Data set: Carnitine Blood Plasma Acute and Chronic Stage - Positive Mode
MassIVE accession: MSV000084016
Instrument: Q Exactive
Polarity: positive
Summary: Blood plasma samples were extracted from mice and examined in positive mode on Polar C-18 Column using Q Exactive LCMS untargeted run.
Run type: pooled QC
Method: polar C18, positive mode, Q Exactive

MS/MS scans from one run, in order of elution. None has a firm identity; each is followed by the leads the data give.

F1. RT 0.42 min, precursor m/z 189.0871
[60.0450, 2]
[80.9455, 1]
[83.0608, 3]
[84.0448, 50] = C4H6NO+
[84.0812, 14] = C5H10N+
[85.0288, 2]
[98.0603, 2]
[101.0714, 2]
[102.0551, 2]
[116.9663, 8]
[118.9494, 1]
[120.9648, 1]
[121.9726, 1]
[123.0032, 3]
[126.0552, 4]
[126.0913, 9]
[129.0656, 3]
[130.0499, 100] = C5H8NO3+ (C2H5NO lost)
[130.0861, 2]
[141.0139, 2]
[142.9818, 19]
[143.0811, 2]
[147.0760, 3]
[147.9449, 2]
[161.0187, 2]
[170.9768, 3]
[171.0773, 1]
[172.0603, 8] = C7H10NO4+ (NH3 lost)
Annotation: [M+H]+ of C7H12N2O4, probably Aceglutamide, CC(=O)NC(CCC(N)=O)C(=O)O. Class: Carboxylic acids and derivatives.
Possible structures for C7H12N2O4 [M+H]+ (probability): Aceglutamide, CC(=O)NC(CCC(N)=O)C(=O)O 0.76 | other 0.24

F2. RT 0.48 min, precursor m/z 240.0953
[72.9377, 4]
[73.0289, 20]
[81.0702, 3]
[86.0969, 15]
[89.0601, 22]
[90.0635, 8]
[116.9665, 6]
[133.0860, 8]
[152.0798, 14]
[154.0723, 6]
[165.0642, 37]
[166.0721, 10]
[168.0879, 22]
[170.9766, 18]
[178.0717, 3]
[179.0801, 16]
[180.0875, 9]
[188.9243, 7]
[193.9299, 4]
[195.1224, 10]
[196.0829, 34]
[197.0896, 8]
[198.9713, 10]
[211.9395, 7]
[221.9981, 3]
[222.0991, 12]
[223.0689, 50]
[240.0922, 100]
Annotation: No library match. Formula candidates: C8H15N3NaO4+ (score 0.61, explains 72%). If right, neutral C8H15N3O4, [M+Na]+. Under C8H15N3NaO4+: fragment formulas: 223.0689 C8H12N2NaO4+, 197.0896 C7H14N2NaO3+, 179.0801 C7H12N2NaO2+, 165.0642 C6H10N2NaO2+, 152.0798 C5H11N3NaO+, 133.0860 C6H13O3+, 89.0601 C4H9O2+, 86.0969 C5H12N+, 81.0702 C6H9+, 73.0289 C3H5O2+. Neutral losses: NH3 to 223.0689, HNCO to 197.0896, C2H5NO2 to 165.0642.

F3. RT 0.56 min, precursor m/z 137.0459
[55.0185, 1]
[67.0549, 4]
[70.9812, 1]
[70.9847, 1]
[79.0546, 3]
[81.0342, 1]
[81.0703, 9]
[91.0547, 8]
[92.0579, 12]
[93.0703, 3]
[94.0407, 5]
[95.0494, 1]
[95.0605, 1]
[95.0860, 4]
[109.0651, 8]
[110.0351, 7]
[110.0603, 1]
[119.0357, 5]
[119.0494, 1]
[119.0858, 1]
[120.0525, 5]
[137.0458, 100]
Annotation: Ion formula C5H5N4O+; adduct and structure open.

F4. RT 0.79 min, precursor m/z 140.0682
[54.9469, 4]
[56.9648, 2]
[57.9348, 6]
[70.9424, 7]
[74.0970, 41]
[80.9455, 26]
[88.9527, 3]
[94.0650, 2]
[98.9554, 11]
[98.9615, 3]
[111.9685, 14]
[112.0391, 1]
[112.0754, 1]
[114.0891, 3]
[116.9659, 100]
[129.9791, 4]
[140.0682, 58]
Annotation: Reads as inorganic or metal-containing ion.

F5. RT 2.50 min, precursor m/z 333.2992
[60.0821, 19]
[71.0539, 91]
[84.9602, 28]
[89.0601, 100]
[133.0864, 27]
[144.8181, 18]
[151.0962, 80] = C6H15O4+
[286.8583, 21]
Annotation: Ion formula probably C19H41O4+.
Possible structures for C19H40O4 [M+H]+ (probability): 2-[2-(2-tridecoxyethoxy)ethoxy]ethanol, CCCCCCCCCCCCCOCCOCCOCCO 0.30 | other 0.70

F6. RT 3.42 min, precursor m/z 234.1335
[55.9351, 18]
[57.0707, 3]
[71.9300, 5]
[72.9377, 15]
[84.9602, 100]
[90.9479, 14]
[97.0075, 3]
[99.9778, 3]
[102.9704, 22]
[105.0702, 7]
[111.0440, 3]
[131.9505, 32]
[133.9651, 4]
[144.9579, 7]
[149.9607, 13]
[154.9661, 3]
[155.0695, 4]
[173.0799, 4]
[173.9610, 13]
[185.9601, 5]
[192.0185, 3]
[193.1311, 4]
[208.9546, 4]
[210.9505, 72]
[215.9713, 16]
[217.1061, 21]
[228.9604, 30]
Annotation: Ion formula probably C10H20NO5+. Some main peaks are unassigned, so the spectrum may be mixed.

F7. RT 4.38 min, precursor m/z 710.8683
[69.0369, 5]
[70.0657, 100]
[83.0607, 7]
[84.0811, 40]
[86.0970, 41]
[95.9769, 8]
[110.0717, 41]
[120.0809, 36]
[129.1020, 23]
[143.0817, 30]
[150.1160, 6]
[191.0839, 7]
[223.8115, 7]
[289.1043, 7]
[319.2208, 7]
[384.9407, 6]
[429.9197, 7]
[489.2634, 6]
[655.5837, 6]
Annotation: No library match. No confident formula. Fragments with one fitting formula: 143.0817 C6H11N2O2+, 120.0809 C8H10N+, 110.0717 C5H8N3+, 86.0970 C5H12N+, 84.0811 C5H10N+, 83.0607 C4H7N2+, 70.0657 C4H8N+.

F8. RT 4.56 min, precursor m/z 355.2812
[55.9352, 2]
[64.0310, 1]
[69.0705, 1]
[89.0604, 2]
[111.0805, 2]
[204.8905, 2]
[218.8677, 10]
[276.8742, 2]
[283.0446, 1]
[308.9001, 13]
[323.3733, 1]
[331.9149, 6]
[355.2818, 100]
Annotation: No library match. No confident formula. Fragments with one fitting formula: 89.0604 C4H9O2+, 69.0705 C5H9+.

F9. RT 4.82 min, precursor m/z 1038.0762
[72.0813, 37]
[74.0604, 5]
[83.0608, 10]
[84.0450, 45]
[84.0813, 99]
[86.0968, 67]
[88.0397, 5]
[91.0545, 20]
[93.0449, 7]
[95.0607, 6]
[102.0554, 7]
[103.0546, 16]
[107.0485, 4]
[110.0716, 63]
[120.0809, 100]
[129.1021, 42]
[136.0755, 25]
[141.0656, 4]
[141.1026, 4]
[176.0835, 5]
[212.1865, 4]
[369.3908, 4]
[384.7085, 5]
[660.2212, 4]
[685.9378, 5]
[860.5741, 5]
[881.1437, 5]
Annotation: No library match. No confident formula. Fragments with one fitting formula: 120.0809 C8H10N+, 110.0716 C5H8N3+, 103.0546 C8H7+, 102.0554 C4H8NO2+, 95.0607 C5H7N2+, 93.0449 C5H5N2+, 91.0545 C7H7+, 86.0968 C5H12N+, 84.0813 C5H10N+, 84.0450 C4H6NO+, 83.0608 C4H7N2+, 72.0813 C4H10N+.

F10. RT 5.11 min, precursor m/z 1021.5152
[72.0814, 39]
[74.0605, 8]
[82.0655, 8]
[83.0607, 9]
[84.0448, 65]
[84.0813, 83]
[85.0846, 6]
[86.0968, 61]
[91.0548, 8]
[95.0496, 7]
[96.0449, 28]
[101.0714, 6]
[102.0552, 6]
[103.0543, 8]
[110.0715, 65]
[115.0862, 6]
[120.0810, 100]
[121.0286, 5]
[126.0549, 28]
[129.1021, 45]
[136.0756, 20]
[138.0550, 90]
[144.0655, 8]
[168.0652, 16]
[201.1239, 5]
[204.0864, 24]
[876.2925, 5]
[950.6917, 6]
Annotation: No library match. No confident formula. Fragments with one fitting formula: 144.0655 C6H10NO3+, 120.0810 C8H10N+, 115.0862 C5H11N2O+, 110.0715 C5H8N3+, 103.0543 C8H7+, 102.0552 C4H8NO2+, 101.0714 C4H9N2O+, 96.0449 C5H6NO+, 95.0496 C6H7O+, 91.0548 C7H7+, 86.0968 C5H12N+, 84.0813 C5H10N+, 84.0448 C4H6NO+, 83.0607 C4H7N2+, 82.0655 C5H8N+, 74.0605 C3H8NO+, 72.0814 C4H10N+.

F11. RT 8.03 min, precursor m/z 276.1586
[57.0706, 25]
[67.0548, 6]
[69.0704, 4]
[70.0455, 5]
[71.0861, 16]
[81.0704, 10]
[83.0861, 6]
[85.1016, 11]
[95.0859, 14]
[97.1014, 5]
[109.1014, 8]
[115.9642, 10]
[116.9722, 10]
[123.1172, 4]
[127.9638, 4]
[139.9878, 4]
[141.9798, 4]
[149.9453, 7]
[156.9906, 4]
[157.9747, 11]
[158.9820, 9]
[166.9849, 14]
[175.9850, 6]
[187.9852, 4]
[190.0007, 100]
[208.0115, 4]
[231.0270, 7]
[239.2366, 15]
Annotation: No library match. No confident formula. Fragments with one fitting formula: 109.1014 C8H13+, 97.1014 C7H13+, 95.0859 C7H11+, 85.1016 C6H13+, 83.0861 C6H11+, 81.0704 C6H9+, 71.0861 C5H11+, 67.0548 C5H7+, 57.0706 C4H9+.

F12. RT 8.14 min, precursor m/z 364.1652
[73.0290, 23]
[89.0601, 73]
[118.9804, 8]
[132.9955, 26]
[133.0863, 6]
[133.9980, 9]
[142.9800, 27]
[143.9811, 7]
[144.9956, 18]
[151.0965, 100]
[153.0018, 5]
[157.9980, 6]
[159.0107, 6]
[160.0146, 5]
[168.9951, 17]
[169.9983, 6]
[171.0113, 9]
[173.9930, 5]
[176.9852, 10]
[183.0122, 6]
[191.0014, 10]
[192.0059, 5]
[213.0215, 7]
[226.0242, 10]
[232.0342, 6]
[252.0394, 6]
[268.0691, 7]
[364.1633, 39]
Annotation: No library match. No confident formula. Fragments with one fitting formula: 133.0863 C6H13O3+, 89.0601 C4H9O2+, 73.0290 C3H5O2+.

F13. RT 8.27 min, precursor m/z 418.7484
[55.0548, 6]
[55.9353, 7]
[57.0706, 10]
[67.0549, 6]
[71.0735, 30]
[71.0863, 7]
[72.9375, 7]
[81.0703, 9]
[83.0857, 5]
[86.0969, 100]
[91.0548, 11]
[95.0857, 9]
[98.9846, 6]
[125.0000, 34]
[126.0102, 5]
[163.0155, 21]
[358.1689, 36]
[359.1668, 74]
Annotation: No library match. No confident formula. Fragments with one fitting formula: 95.0857 C7H11+, 91.0548 C7H7+, 86.0969 C5H12N+, 83.0857 C6H11+, 81.0703 C6H9+, 71.0863 C5H11+, 67.0549 C5H7+, 57.0706 C4H9+, 55.0548 C4H7+.

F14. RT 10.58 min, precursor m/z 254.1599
[55.0550, 7] = C4H7+
[67.0690, 6]
[69.0705, 13] = C5H9+
[70.0659, 6] = C4H8N+
[79.0371, 6]
[87.0444, 100] = C4H7O2+
[95.0859, 8] = C7H11+
[108.9592, 7]
[131.0703, 8] = C6H11O3+
Annotation: Ion formula probably C10H24NO6+.

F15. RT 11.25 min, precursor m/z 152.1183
[55.0550, 2]
[56.0502, 2]
[58.0658, 2]
[59.0611, 7] = C2H7N2+ (C6H7N lost)
[68.0501, 11] = C4H6N+ (C4H8N2 lost)
[69.0453, 5] = C3H5N2+ (C5H9N lost)
[70.0657, 21] = C4H8N+ (C4H6N2 lost)
[71.0610, 13] = C3H7N2+ (C5H7N lost)
[83.0497, 4]
[83.0608, 5] = C4H7N2+ (C4H7N lost)
[85.0765, 17] = C4H9N2+ (C4H5N lost)
[89.0024, 9]
[93.0702, 2]
[95.0607, 26] = C5H7N2+ (C3H7N lost)
[96.0561, 2]
[97.0649, 2]
[97.0763, 3]
[98.0076, 4]
[109.0763, 7] = C6H9N2+ (C2H5N lost)
[110.0715, 28] = C5H8N3+ (C3H6 lost)
[111.0668, 2]
[111.0797, 18]
[111.0918, 24] = C6H11N2+ (C2H3N lost)
[112.0181, 12]
[112.0871, 100] = C5H10N3+ (C3H4 lost)
[117.9597, 2]
[126.1026, 4]
[136.0869, 37] = C7H10N3+ (CH4 lost)
Annotation: Ion formula probably C8H14N3+.

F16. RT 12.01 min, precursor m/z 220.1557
[56.0503, 12] = C3H6N+
[59.0611, 9] = C2H7N2+
[68.0503, 18] = C4H6N+
[69.0454, 12] = C3H5N2+
[70.0658, 8] = C4H8N+
[73.0290, 8]
[81.0450, 9] = C4H5N2+
[83.0611, 10] = C4H7N2+
[95.0608, 24] = C5H7N2+
[96.0813, 8] = C6H10N+
[97.0764, 11] = C5H9N2+
[98.0716, 10] = C4H8N3+
[109.0762, 9] = C6H9N2+
[110.0715, 27] = C5H8N3+
[111.0920, 44] = C6H11N2+
[120.0562, 10] = C6H6N3+
[123.0921, 8] = C7H11N2+ (C4H7N3 lost)
[136.0870, 26] = C7H10N3+ (C4H8N2 lost)
[137.0821, 81] = C6H9N4+ (C5H9N lost)
[149.0823, 8] = C7H9N4+ (C4H9N lost)
[151.0980, 8] = C7H11N4+ (C4H7N lost)
[161.0826, 27] = C8H9N4+ (C3H9N lost)
[162.1027, 11] = C9H12N3+ (C2H6N2 lost)
[177.1137, 10]
[178.1092, 42] = C8H12N5+ (C3H6 lost)
[179.0927, 100]
[203.1283, 10]
[220.1552, 31] = precursor
Annotation: Ion formula probably C11H18N5+.
